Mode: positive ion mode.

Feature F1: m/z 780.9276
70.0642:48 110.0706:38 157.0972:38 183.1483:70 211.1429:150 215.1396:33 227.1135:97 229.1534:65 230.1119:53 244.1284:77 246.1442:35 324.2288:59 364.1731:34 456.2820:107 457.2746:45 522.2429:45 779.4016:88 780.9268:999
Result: Small ions: 110.0706 C5H8N3+, 70.0642 C4H8N+. Often a marker: 110.0706 (histidine immonium), 70.0642 (proline immonium); isomers are possible. Retention 6.4 min.

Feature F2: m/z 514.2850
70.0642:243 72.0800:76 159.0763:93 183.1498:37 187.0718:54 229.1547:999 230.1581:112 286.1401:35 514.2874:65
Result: Likely formula C23H39N5O8 ([M+H]+, ion C23H40N5O8+). Retention 4.2 min.

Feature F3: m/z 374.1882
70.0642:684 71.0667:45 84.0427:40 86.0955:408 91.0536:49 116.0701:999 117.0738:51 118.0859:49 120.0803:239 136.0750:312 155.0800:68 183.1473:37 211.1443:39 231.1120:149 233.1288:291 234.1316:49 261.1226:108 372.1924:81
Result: Small ions: 136.0750 C8H10NO+, 116.0701 C5H10NO2+, 86.0955 C5H12N+, 70.0642 C4H8N+. Often a marker: 136.0750 (tyrosine immonium), 86.0955 (leucine or isoleucine immonium), 70.0642 (proline immonium); isomers are possible. Retention 6.7 min.

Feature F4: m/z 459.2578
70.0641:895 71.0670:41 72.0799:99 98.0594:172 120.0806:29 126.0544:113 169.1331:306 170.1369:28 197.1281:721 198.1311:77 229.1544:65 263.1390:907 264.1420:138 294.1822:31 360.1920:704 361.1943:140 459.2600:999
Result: Likely formula C24H34N4O5 ([M+H]+, ion C24H35N4O5+). Likely class: Polypeptides. Confidence 1.00. Retention 4.2 min.
Candidates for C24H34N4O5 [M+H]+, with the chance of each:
0.22 CC(C)C(N)C(=O)N1CCCC1C(=O)N1CCCC1C(=O)NC(Cc1ccccc1)C(=O)O (in silico)
0.78 none of these
Peak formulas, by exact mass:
70.0641 C4H8N+
72.0799 C4H10N+
98.0594 C5H8NO+
126.0544 C6H8NO2+
169.1331 C9H17N2O+
197.1281 C10H17N2O2+
459.2600 precursor

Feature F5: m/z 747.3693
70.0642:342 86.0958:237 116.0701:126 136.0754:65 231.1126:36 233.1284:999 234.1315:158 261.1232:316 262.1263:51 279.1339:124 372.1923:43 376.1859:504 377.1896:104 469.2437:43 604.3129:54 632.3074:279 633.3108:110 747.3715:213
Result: Likely formula C39H50N6O9 ([M+H]+, ion C39H51N6O9+). Likely class: Polypeptides. Confidence 0.99. Retention 6.7 min.
Candidates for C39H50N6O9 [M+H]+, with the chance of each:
0.16 CC(C)CC(NC(=O)C(Cc1ccccc1)NC(=O)C1CCC(=O)N1)C(=O)N1CCCC1C(=O)NC(Cc1ccc(O)cc1)C(=O)N1CCCC1C(=O)O (in silico)
0.84 none of these
Peak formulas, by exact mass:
70.0642 C4H8N+
86.0958 C5H12N+
116.0701 C5H10NO2+
136.0754 C8H10NO+
279.1339 C15H15N6+
604.3129 C38H42N3O4+
747.3715 precursor

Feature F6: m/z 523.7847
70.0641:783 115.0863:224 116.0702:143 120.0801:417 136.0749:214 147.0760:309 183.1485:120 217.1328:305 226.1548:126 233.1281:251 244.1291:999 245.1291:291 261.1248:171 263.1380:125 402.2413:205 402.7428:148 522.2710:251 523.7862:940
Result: Small ions: 147.0760 C5H11N2O3+, 136.0749 C8H10NO+, 116.0702 C5H10NO2+, 115.0863 C5H11N2O+, 70.0641 C4H8N+. Often a marker: 136.0749 (tyrosine immonium), 70.0641 (proline immonium); isomers are possible. Retention 4.3 min.

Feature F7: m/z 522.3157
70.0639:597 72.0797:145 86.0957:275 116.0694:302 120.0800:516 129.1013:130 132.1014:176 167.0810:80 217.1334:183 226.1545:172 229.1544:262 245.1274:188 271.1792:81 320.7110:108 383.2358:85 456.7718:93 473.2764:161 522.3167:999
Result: Small ions: 167.0810 C8H11N2O2+, 132.1014 C6H14NO2+, 116.0694 C5H10NO2+, 86.0957 C5H12N+, 72.0797 C4H10N+. Often a marker: 86.0957 (leucine or isoleucine immonium); isomers are possible. Retention 6.7 min.

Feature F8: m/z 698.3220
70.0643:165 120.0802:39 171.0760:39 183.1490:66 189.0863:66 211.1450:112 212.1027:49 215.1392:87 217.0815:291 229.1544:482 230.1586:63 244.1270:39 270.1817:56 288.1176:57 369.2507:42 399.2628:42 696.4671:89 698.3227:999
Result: Small ions: 171.0760 C7H11N2O3+, 70.0643 C4H8N+. Often a marker: 70.0643 (proline immonium); isomers are possible. Tentative formulas, best first: C34H49N3NaO11+ (90% of fragment height). Retention 6.0 min.

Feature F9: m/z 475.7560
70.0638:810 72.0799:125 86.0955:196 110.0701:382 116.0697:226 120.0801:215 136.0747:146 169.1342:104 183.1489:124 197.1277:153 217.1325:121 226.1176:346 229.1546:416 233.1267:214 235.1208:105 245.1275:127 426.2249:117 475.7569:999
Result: Small ions: 116.0697 C5H10NO2+, 110.0701 C5H8N3+, 86.0955 C5H12N+, 72.0799 C4H10N+. Often a marker: 110.0701 (histidine immonium), 86.0955 (leucine or isoleucine immonium); isomers are possible. Retention 4.4 min.

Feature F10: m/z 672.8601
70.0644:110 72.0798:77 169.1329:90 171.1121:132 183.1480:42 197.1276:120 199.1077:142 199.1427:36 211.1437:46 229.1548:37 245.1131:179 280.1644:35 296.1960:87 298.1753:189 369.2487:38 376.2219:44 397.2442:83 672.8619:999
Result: Small ions: 171.1121 C8H15N2O2+, 169.1329 C9H17N2O+, 72.0798 C4H10N+, 70.0644 C4H8N+. Often a marker: 70.0644 (proline immonium); isomers are possible. Retention 6.6 min.

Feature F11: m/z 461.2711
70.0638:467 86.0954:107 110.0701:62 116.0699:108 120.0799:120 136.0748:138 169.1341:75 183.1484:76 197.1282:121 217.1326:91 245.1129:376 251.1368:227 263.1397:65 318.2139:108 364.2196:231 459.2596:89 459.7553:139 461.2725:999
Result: Ion formula probably C22H38N4NaO5+. Confidence 0.51. Retention 4.7 min.
Peak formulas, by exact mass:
70.0638 C4H8N+
86.0954 C5H12N+
110.0701 C5H8N3+
116.0699 C5H10NO2+
136.0748 C8H10NO+
217.1326 C13H17N2O+
251.1368 C13H19N2O3+
318.2139 C16H29N3NaO2+
364.2196 C17H31N3NaO4+ (loss of C5H7NO)
461.2725 precursor

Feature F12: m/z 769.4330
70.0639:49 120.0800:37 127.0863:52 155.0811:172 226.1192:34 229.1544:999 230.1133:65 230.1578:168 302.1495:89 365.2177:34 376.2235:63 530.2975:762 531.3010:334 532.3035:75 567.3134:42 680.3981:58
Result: Small ions: 155.0811 C7H11N2O2+, 127.0863 C6H11N2O+. Retention 5.2 min.

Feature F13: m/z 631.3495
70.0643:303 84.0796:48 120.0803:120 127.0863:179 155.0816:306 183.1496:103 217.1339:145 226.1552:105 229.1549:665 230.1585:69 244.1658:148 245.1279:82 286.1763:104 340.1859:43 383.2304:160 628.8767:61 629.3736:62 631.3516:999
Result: Small ions: 127.0863 C6H11N2O+, 70.0643 C4H8N+. Often a marker: 70.0643 (proline immonium); isomers are possible. Retention 6.5 min.

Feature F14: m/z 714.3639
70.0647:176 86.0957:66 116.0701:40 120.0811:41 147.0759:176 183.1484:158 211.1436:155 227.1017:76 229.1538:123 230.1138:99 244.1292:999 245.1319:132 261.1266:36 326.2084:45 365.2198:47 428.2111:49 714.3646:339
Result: Small ions: 147.0759 C5H11N2O3+, 86.0957 C5H12N+, 70.0647 C4H8N+. Often a marker: 70.0647 (proline immonium); isomers are possible. Retention 6.1 min.

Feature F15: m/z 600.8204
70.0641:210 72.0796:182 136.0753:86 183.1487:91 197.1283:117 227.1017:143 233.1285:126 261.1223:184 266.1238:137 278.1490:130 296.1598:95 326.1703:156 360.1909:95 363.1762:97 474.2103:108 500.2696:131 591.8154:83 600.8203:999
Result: Small ions: 136.0753 C8H10NO+, 70.0641 C4H8N+. Often a marker: 136.0753 (tyrosine immonium), 70.0641 (proline immonium); isomers are possible. Retention 3.6 min.

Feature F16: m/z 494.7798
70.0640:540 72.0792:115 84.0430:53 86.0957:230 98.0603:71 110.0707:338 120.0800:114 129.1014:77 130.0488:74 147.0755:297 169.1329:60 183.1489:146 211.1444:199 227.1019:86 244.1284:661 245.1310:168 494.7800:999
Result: Small ions: 169.1329 C9H17N2O+, 147.0755 C5H11N2O3+, 130.0488 C5H8NO3+, 129.1014 C6H13N2O+, 110.0707 C5H8N3+, 86.0957 C5H12N+. Often a marker: 110.0707 (histidine immonium), 86.0957 (leucine or isoleucine immonium); isomers are possible. Retention 3.7 min.

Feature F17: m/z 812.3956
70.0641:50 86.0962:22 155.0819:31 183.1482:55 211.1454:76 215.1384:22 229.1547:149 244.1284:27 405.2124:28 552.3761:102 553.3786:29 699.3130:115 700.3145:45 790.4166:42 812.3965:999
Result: Small ions: 86.0962 C5H12N+, 70.0641 C4H8N+. Often a marker: 70.0641 (proline immonium); isomers are possible. Retention 5.9 min.

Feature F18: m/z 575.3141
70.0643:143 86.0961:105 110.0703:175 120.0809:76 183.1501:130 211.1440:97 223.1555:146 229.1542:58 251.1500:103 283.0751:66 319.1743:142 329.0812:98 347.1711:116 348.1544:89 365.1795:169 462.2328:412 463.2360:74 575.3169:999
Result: Likely formula C26H44N6O7 ([M+Na]+, ion C26H44N6NaO7+). Confidence 0.74. Retention 4.3 min.
Peak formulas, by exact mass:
70.0643 C4H8N+
86.0961 C5H12N+
110.0703 C5H8N3+
223.1555 C13H21NO2+•
348.1544 C17H22N3O5+
365.1795 C17H25N4O5+

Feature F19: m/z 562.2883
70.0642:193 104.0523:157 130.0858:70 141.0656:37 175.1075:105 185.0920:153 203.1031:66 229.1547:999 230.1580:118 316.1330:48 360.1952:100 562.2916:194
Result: Likely formula C24H43N5O8S ([M+H]+, ion C24H44N5O8S+). Retention 4.2 min.

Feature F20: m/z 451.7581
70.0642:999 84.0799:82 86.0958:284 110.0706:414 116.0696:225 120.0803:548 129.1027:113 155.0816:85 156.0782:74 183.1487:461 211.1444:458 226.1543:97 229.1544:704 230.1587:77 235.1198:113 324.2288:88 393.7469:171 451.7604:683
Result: Small ions: 116.0696 C5H10NO2+, 110.0706 C5H8N3+, 86.0958 C5H12N+, 84.0799 C5H10N+, 70.0642 C4H8N+. Often a marker: 110.0706 (histidine immonium), 86.0958 (leucine or isoleucine immonium), 70.0642 (proline immonium); isomers are possible. Retention 5.8 min.

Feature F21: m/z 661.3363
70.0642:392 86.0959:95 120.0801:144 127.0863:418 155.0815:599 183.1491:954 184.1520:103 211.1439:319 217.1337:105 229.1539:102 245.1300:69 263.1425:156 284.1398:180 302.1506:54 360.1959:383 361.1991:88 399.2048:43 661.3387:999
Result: Small ions: 127.0863 C6H11N2O+, 86.0959 C5H12N+, 70.0642 C4H8N+. Often a marker: 70.0642 (proline immonium); isomers are possible. Retention 5.8 min.

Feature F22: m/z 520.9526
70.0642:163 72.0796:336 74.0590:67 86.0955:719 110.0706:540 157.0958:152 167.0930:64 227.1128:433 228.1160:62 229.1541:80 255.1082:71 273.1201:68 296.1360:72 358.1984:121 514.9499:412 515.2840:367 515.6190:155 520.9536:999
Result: Small ions: 110.0706 C5H8N3+, 86.0955 C5H12N+, 74.0590 C3H8NO+, 70.0642 C4H8N+. Often a marker: 110.0706 (histidine immonium), 86.0955 (leucine or isoleucine immonium), 70.0642 (proline immonium); isomers are possible. Retention 6.4 min.

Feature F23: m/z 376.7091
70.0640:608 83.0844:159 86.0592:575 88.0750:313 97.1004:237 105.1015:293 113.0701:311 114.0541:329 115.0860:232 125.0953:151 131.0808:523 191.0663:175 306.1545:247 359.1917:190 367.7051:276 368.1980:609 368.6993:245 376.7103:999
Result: Small ions: 131.0808 C5H11N2O2+, 125.0953 C8H13O+, 115.0860 C5H11N2O+, 114.0541 C5H8NO2+, 113.0701 C5H9N2O+, 105.1015 C4H13N2O+, 97.1004 C7H13+, 88.0750 C4H10NO+, 86.0592 C4H8NO+, 83.0844 C6H11+. Retention 3.0 min.

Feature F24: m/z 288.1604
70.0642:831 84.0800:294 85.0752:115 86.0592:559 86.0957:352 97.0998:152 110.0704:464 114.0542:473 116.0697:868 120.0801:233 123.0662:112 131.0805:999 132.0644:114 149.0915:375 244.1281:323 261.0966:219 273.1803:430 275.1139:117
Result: Small ions: 132.0644 C5H10NO3+, 116.0697 C5H10NO2+, 114.0542 C5H8NO2+, 86.0957 C5H12N+, 86.0592 C4H8NO+, 85.0752 C4H9N2+, 84.0800 C5H10N+, 70.0642 C4H8N+. Often a marker: 86.0957 (leucine or isoleucine immonium), 84.0800 (lysine or pipecolate immonium), 70.0642 (proline immonium); isomers are possible. Retention 3.6 min.

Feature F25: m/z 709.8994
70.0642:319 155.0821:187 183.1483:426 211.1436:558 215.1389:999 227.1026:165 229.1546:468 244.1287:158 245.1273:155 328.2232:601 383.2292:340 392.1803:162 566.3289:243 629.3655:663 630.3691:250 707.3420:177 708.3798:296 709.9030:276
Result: Small ions: 70.0642 C4H8N+. Often a marker: 70.0642 (proline immonium); isomers are possible. Retention 5.8 min.

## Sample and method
Organism: Burkholderia
Instrument: impact
Time: 24 h
Medium: LB
Extract: solid-phase extraction
Strain: Burkholderia multivorans ATCC 17616
Study: Burkholderia trimethoprim LB
MassIVE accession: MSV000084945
